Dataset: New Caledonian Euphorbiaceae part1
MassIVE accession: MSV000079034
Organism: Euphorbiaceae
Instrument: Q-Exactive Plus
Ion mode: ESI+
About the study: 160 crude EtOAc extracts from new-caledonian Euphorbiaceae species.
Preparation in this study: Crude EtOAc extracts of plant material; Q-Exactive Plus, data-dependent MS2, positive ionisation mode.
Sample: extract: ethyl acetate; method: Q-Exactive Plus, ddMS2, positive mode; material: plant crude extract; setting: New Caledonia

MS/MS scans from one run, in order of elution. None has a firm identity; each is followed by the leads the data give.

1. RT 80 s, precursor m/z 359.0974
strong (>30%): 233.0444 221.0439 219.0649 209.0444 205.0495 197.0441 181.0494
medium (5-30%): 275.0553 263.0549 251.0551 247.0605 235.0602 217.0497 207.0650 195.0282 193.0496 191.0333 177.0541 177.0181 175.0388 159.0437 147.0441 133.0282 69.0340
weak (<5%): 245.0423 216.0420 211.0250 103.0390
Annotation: Small ions: 69.0340 C4H5O+. No formula scored well. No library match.

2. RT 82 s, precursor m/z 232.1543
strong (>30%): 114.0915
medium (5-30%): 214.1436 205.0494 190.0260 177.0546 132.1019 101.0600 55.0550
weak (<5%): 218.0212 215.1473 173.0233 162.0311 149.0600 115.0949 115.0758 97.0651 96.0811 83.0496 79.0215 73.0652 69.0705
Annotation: Small ions: 132.1019 C6H14NO2+, 114.0915 C6H12NO+, 101.0600 C5H9O2+. No formula scored well. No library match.

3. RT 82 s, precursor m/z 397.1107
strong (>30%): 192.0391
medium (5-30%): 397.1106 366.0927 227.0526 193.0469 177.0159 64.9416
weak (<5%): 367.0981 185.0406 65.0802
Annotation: No formula scored well. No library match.

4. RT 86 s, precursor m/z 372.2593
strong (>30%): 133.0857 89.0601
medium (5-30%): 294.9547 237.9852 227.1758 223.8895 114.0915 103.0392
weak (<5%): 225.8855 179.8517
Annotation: Small ions: 133.0857 C6H13O3+, 114.0915 C6H12NO+, 89.0601 C4H9O2+. Possible markers: 133.0857 (polyethylene glycol unit), 89.0601 (polyethylene glycol unit). No formula scored well. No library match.

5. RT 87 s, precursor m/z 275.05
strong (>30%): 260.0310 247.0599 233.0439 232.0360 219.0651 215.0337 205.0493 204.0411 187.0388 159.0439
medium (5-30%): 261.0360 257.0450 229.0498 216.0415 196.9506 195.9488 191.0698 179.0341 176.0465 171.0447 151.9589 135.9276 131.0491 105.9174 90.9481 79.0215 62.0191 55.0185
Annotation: Probably not a sample metabolite as such: calcium adduct ion, CaC9H17NO4S+. Confidence 0.70.

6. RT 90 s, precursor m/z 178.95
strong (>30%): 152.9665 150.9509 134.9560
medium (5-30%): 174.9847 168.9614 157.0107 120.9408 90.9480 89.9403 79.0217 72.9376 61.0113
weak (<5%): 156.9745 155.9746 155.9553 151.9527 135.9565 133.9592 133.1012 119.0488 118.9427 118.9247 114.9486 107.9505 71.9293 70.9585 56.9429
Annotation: Likely inorganic or metal-containing ion. Confidence 0.80.

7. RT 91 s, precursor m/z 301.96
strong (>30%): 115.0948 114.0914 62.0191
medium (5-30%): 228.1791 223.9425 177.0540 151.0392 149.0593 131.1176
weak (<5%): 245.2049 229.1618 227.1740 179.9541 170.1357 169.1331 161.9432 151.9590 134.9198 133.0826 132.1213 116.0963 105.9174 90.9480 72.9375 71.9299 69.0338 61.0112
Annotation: Likely inorganic or metal-containing ion. This scan alone may not settle the call. Confidence 0.78.

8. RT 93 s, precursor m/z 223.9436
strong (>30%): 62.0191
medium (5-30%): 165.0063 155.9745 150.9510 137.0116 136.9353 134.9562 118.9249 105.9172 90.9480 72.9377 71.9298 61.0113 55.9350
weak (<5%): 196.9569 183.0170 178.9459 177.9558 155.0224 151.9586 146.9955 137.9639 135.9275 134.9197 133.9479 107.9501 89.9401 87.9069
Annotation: Likely inorganic or metal-containing ion. Confidence 0.80.

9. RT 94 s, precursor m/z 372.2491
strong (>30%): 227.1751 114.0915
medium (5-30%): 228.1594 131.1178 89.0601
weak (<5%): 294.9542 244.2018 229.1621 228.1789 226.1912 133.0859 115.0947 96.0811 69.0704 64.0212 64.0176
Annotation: Small ions: 131.1178 C6H15N2O+, 114.0915 C6H12NO+, 89.0601 C4H9O2+. No formula scored well. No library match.

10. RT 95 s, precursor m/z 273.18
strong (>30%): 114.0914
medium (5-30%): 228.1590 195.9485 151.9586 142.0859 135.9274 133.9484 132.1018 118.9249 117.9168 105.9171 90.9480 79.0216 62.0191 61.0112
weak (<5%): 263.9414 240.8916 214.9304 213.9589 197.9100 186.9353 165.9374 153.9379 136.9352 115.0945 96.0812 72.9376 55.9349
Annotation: Small ions: 132.1018 C6H14NO2+, 114.0914 C6H12NO+. No formula scored well. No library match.

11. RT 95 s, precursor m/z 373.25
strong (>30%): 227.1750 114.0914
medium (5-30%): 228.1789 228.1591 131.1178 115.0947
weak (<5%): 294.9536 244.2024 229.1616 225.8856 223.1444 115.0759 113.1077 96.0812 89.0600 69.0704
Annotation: Small ions: 131.1178 C6H15N2O+, 114.0914 C6H12NO+. No formula scored well. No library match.

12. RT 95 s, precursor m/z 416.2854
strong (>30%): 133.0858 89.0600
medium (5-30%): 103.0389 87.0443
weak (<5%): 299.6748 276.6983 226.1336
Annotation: Small ions: 133.0858 C6H13O3+, 103.0389 C4H7O3+, 89.0600 C4H9O2+. Possible markers: 133.0858 (polyethylene glycol unit), 89.0600 (polyethylene glycol unit). No formula scored well. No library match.

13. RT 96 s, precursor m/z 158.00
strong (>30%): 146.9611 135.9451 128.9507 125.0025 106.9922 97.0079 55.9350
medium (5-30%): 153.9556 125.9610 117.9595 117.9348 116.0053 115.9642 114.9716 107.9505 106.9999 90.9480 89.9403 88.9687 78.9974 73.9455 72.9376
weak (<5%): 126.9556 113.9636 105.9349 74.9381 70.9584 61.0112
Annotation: Likely inorganic or metal-containing ion. Confidence 0.80.

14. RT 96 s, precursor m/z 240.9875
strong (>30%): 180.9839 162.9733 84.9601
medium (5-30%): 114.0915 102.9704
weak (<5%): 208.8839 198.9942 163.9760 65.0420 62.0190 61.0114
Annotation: Likely inorganic or metal-containing ion. Confidence 0.80.

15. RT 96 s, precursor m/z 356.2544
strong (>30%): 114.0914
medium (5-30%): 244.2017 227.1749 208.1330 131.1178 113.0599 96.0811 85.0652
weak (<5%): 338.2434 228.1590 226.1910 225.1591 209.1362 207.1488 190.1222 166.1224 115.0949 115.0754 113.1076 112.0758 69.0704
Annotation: Small ions: 131.1178 C6H15N2O+, 114.0914 C6H12NO+, 85.0652 C5H9O+. No formula scored well. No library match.

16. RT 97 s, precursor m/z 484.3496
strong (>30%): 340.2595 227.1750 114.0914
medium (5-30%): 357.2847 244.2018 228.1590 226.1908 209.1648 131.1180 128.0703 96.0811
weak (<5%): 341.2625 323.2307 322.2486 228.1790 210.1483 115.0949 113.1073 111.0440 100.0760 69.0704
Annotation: Small ions: 128.0703 C6H10NO2+, 114.0914 C6H12NO+, 96.0811 C6H10N+. No formula scored well. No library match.

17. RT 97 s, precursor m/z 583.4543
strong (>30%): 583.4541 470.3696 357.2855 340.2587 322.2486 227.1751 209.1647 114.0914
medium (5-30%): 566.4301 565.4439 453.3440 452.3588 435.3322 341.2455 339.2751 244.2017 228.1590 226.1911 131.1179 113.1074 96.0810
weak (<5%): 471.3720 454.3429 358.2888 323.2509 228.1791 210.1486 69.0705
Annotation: Small ions: 131.1179 C6H15N2O+, 114.0914 C6H12NO+, 96.0810 C6H10N+. No formula scored well. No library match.

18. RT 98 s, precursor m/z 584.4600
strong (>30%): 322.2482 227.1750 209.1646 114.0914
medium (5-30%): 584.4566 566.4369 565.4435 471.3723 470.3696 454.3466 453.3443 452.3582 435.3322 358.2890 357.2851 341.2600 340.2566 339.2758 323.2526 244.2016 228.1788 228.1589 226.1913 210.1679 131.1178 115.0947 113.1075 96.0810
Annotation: Tentative composition C30H59N6O5+. What was isolated is the M+1 isotope of that ion. Confidence 0.58.

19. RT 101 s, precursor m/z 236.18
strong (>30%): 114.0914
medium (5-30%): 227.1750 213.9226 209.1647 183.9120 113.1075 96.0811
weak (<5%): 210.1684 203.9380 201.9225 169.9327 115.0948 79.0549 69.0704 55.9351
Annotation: No formula scored well. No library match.
